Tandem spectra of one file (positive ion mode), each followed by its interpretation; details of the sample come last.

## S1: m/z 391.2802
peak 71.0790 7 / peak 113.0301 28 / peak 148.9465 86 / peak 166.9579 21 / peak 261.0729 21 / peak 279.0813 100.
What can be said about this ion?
Best ion formula, uncertain: C24H39O4+. This scan alone may not settle the call. Some main peaks are unassigned, so the spectrum may be mixed. Eluted at 0.0 min.

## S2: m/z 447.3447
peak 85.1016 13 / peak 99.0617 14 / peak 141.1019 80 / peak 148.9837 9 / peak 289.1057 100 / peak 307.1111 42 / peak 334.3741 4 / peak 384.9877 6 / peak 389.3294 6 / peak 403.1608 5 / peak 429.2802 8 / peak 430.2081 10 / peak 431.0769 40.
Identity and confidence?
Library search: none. No formula scored well. Fragments with one fitting formula: 141.1019 C7H13N2O+, 85.1016 C6H13+. Eluted at 0.3 min.

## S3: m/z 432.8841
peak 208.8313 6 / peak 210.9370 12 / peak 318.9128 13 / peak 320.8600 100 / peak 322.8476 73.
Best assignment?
Likely inorganic or metal-containing ion. Eluted at 2.2 min.

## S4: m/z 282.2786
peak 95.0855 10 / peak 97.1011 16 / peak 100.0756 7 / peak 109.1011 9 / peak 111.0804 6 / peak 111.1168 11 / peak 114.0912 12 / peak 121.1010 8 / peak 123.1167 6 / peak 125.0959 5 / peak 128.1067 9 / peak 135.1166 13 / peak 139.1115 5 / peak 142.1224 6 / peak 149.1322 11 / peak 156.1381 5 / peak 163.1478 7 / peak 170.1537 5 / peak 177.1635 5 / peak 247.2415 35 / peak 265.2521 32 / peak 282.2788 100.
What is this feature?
Tentatively the lipid FA 18:1 amide (C18H35NO, [M+H]+). Eluted at 2.3 min.
Peaks: m/z 282.2788 C18H36NO+ precursor; m/z 265.2521 C18H33O+; m/z 247.2415 C18H31+; m/z 170.1537 C10H20NO+; m/z 156.1381 C9H18NO+; m/z 149.1322 C11H17+; m/z 142.1224 C8H16NO+; m/z 139.1115 C9H15O+; m/z 135.1166 C10H15+; m/z 128.1067 C7H14NO+; m/z 125.0959 C8H13O+; m/z 123.1167 C9H15+; m/z 121.1010 C9H13+; m/z 114.0912 C6H12NO+; m/z 111.1168 C8H15+; m/z 111.0804 C7H11O+; m/z 109.1011 C8H13+; m/z 100.0756 C5H10NO+; m/z 97.1011 C7H13+; m/z 95.0855 C7H11+

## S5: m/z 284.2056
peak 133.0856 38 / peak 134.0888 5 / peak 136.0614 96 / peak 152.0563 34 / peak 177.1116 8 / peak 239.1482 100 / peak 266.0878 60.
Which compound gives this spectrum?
Best ion formula, uncertain: C12H30NO6+. Eluted at 3.3 min.

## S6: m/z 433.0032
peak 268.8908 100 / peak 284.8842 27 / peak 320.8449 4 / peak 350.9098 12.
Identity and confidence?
Likely inorganic or metal-containing ion. Eluted at 3.4 min.

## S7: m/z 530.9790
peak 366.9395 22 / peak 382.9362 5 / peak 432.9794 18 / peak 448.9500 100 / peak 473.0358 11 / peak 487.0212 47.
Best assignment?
Likely inorganic or metal-containing ion. Eluted at 3.4 min.

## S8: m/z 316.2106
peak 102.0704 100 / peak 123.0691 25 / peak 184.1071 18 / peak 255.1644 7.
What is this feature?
Best ion formula, uncertain: C16H30NO5+. This scan alone may not settle the call. Some main peaks are unassigned, so the spectrum may be mixed. Eluted at 4.5 min.

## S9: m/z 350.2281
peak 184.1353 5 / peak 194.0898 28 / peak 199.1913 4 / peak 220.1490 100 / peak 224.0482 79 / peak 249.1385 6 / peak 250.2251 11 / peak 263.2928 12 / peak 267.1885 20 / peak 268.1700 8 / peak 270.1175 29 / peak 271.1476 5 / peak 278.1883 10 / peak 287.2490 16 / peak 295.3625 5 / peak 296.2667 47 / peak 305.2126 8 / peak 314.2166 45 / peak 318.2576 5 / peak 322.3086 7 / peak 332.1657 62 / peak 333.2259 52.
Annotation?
Best ion formula, uncertain: C18H33NNaO4+. This ion alone may not settle the call. Eluted at 4.9 min.

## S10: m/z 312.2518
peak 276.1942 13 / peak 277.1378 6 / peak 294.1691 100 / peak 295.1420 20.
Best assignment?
Composition C18H34NO3+; not identified further. This scan alone may not settle the call. Some main peaks are unassigned, so the spectrum may be mixed. Eluted at 4.9 min.

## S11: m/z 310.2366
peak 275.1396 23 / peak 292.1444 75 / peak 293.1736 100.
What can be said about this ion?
Best ion formula, uncertain: C18H32NO3+. This ion alone may not settle the call. Some main peaks are unassigned, so the spectrum may be mixed. Eluted at 5.8 min.

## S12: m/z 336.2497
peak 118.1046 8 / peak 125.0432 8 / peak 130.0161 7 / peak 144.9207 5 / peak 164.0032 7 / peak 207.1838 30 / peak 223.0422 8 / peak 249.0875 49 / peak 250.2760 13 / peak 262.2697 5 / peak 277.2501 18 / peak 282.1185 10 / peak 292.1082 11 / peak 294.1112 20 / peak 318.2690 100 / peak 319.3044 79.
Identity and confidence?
Best ion formula, uncertain: C18H35NNaO3+. Eluted at 5.8 min.

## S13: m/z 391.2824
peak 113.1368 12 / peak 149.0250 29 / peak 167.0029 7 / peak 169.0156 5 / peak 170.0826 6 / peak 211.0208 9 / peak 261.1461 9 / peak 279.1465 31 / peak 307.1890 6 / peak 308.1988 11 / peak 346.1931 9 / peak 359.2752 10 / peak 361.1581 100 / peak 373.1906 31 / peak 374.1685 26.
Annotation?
Likely formula C24H38O4 ([M+H]+, ion C24H39O4+). Some main peaks are unassigned, so the spectrum may be mixed. Eluted at 6.4 min.

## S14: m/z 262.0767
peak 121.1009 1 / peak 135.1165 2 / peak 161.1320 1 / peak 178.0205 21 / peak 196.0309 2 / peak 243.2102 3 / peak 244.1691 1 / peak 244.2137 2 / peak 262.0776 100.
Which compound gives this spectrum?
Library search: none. No formula scored well. Eluted at 6.6 min.

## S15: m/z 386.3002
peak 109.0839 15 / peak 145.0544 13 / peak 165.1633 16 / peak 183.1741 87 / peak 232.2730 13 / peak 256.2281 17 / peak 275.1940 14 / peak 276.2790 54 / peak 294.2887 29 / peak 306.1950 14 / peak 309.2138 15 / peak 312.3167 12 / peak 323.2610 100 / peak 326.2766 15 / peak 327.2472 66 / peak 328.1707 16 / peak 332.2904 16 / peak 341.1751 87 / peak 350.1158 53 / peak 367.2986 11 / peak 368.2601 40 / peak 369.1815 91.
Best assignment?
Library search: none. No formula scored well. Fragments with one fitting formula: 165.1633 C12H21+. Eluted at 7.0 min.

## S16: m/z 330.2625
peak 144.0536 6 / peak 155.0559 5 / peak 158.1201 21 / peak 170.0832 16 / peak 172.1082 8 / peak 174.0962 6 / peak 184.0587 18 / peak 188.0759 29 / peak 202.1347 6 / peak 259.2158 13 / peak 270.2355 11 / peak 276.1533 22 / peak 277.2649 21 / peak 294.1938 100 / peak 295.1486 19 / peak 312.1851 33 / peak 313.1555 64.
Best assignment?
Composition C18H36NO4+; not identified further. This scan alone may not settle the call. Some main peaks are unassigned, so the spectrum may be mixed. Eluted at 7.1 min.

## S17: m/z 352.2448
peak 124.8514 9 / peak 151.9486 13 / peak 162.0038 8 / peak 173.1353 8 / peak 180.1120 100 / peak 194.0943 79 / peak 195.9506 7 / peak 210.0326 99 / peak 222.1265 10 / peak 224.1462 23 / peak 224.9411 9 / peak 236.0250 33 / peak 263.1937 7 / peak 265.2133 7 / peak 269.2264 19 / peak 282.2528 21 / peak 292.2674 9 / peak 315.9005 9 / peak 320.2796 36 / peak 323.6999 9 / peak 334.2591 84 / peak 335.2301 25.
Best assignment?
Best ion formula, uncertain: C18H35NNaO4+. This scan alone may not settle the call. Eluted at 7.6 min.

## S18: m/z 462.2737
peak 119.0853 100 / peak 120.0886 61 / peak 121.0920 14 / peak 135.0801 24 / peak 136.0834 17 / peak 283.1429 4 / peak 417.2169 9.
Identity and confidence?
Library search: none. Ranked ion formulas (unconfirmed): C28H36N3O3+ (72% of fragment height). Fragments with one fitting formula: 119.0853 C9H11+. Eluted at 8.2 min.

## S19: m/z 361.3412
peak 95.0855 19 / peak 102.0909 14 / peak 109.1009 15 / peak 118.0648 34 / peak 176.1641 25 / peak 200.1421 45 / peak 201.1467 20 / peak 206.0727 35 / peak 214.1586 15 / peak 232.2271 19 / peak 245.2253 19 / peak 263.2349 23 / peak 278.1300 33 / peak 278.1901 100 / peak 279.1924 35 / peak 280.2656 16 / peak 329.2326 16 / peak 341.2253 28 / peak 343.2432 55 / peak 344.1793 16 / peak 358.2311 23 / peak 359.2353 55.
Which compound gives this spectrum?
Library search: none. No formula scored well. Fragments with one fitting formula: 118.0648 C8H8N+, 109.1009 C8H13+, 95.0855 C7H11+. Eluted at 8.7 min.

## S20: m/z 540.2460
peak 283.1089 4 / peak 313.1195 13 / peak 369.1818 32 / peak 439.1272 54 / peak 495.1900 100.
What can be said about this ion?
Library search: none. Ranked ion formulas (unconfirmed): C28H40NNaO6P+ (100% of fragment height). Losses from the precursor: C2H7N to 495.1900. Eluted at 9.0 min.

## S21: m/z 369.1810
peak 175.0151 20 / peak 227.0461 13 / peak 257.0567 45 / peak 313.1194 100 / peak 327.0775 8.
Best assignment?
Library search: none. Ranked ion formulas (unconfirmed): C19H30O5P+ (91% of fragment height); C24H26NaO2+ (91% of fragment height). The first would be C19H29O5P as [M+H]+. If C19H30O5P+: assigned ions: 313.1194 C15H22O5P+, 257.0567 C11H14O5P+, 227.0461 C10H12O4P+, 175.0151 C6H8O4P+. Losses from the precursor: C4H8 to 313.1194. Eluted at 9.9 min.

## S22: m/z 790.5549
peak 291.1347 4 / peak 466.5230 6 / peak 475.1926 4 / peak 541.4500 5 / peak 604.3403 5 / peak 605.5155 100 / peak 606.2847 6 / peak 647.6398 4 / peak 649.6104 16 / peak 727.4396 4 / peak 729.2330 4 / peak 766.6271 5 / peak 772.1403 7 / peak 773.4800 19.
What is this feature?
Best ion formula, uncertain: C42H81NO10P+. Eluted at 9.9 min.
Peaks: m/z 291.1347 C13H24O5P+

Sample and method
Organism or sample type: Mus musculus
MS platform: LTQ Orbitrap Velos
Study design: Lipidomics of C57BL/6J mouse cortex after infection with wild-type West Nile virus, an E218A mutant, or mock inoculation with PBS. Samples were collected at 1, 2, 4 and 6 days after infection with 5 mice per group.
Time: 6 days
Extract: MPLEx chloroform/methanol, lipid phase
Strain: C57BL/6J
Treatment: wild-type West Nile virus
Material: brain cortex
Method: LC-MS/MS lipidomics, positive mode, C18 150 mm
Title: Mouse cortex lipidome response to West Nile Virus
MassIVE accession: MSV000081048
